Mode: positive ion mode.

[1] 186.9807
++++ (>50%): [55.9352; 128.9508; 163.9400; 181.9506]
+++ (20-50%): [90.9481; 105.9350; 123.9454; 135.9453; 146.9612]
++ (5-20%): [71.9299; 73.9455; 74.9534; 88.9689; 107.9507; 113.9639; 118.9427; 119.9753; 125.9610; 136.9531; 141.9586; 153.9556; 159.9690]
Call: Reads as inorganic or metal-containing ion. tR 859 s.

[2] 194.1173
++++ (>50%): [194.1174 [C11H16NO2+ (precursor)]]
+++ (20-50%): [135.0440 [C8H7O2+]]
++ (5-20%): [58.0659 [C3H8N+]; 170.9729]
+ (<5%): [141.9703; 142.9781; 149.0597]
Call: Likely formula C11H16NO2 ([M]+, ion C11H16NO2+). tR 863 s.
Structure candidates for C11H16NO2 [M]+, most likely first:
- (4-carboxyphenyl)methyl-trimethylazanium, C[N+](C)(C)Cc1ccc(C(=O)O)cc1 0.52
- (3-carboxyphenyl)methyl-trimethylazanium, C[N+](C)(C)Cc1cccc(C(=O)O)c1 0.06
- other 0.42

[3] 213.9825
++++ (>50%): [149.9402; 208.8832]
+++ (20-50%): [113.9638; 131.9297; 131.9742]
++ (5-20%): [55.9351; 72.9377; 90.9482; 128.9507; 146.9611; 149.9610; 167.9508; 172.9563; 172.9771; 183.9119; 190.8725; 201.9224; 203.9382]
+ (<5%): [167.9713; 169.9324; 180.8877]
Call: Reads as inorganic or metal-containing ion. tR 867 s.

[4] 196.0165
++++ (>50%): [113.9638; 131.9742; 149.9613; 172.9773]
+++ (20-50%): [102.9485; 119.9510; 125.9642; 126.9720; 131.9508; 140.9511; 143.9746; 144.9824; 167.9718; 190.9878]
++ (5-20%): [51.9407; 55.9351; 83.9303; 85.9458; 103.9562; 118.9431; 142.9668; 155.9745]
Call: Reads as inorganic or metal-containing ion. tR 868 s.

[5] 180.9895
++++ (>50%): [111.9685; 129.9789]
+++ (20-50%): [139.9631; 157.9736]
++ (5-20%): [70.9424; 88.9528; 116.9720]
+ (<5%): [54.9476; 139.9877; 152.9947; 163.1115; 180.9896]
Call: Reads as inorganic or metal-containing ion. tR 870 s.

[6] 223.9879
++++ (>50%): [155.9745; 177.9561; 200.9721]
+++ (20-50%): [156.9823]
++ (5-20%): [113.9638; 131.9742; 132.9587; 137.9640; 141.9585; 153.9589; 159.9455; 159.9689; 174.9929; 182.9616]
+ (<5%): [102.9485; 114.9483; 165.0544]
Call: Reads as inorganic or metal-containing ion. tR 871 s.

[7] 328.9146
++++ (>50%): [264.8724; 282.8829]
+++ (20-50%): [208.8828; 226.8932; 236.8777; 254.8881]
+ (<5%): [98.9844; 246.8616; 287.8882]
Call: Reads as inorganic or metal-containing ion. tR 871 s.

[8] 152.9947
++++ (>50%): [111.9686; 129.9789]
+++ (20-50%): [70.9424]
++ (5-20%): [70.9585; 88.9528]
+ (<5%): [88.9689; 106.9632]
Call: Reads as inorganic or metal-containing ion. tR 873 s.

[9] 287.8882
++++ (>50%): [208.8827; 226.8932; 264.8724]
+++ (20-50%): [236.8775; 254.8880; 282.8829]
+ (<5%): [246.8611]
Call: Reads as inorganic or metal-containing ion. tR 878 s.

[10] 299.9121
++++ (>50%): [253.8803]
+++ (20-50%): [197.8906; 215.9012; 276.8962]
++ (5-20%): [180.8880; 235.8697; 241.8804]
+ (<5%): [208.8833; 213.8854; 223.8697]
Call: Reads as inorganic or metal-containing ion. tR 879 s.

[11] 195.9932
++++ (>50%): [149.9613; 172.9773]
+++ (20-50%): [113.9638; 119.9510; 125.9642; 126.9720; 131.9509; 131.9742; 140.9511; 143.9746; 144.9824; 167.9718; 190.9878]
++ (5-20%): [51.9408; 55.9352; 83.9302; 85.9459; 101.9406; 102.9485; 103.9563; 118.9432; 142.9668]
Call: Reads as inorganic or metal-containing ion. tR 881 s.

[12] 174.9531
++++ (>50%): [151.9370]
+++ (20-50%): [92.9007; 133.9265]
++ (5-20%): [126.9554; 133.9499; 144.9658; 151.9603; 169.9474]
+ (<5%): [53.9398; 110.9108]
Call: Reads as inorganic or metal-containing ion. tR 881 s.

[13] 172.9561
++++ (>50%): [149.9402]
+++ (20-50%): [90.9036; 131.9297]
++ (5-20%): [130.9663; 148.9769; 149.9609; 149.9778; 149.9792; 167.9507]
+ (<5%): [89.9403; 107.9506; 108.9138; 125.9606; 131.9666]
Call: Reads as inorganic or metal-containing ion. tR 882 s.

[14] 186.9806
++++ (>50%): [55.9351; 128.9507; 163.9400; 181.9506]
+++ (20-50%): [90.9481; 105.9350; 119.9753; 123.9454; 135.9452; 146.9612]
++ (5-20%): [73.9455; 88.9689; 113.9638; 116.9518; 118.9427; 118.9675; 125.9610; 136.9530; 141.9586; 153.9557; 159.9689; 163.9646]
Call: Reads as inorganic or metal-containing ion. tR 886 s.

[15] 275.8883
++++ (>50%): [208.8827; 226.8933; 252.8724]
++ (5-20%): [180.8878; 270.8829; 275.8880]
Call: Reads as inorganic or metal-containing ion. tR 895 s.

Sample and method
Source given for the study: environmental samples
Material: algae extract
Extract: PPL solid-phase extraction
Method: laboratory 9
Title: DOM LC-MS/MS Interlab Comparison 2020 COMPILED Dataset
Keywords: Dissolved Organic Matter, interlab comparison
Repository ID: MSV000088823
